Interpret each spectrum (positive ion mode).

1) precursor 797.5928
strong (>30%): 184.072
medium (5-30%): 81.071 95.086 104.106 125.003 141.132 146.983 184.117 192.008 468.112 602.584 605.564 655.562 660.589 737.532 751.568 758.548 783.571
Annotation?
By mass alone: 104.106 C5H14NO+, 95.086 C7H11+. Retention 521 s.

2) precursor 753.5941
strong (>30%): 184.074
medium (5-30%): 124.996 146.982 185.079 218.130 247.181 327.284 551.510 [C34H67N2O3+] 552.489 571.518 573.481 574.484 617.507 694.519 [C40H73NO6P+ loss of C3H9N] 696.385 697.490 698.482 753.593 [precursor]
Which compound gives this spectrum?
Ion formula probably C43H82N2O6P+. Retention 533 s.

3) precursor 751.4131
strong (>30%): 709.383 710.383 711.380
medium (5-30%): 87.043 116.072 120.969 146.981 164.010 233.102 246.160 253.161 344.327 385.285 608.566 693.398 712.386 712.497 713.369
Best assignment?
By mass alone: 116.072 C5H10NO2+, 87.043 C4H7O2+. Retention 669 s.

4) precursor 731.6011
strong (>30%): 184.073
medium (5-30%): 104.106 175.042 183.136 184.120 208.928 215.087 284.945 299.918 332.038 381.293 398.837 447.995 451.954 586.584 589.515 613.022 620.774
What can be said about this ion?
Ion formula C41H84N2O6P+; adduct and structure open. A better scan would help confirm this. Retention 402 s.

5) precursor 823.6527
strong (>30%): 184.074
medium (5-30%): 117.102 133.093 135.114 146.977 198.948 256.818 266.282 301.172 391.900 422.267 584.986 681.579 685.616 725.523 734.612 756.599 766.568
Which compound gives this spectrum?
By mass alone: 117.102 C5H13N2O+. Retention 490 s.

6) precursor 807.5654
strong (>30%): 184.074
medium (5-30%): 146.981 176.072 185.080 244.973 282.918 285.240 [C17H33O3+] 287.882 322.865 381.056 383.921 518.254 550.485 641.775 665.148 680.965 722.583 796.520
What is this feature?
Ion formula probably C45H80N2O8P+. Retention 425 s.

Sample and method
Instrument: maXis
Study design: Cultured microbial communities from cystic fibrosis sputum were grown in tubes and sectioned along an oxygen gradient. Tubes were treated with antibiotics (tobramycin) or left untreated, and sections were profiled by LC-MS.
Run type: blank
Study: 3D WinCF Tubes
Repository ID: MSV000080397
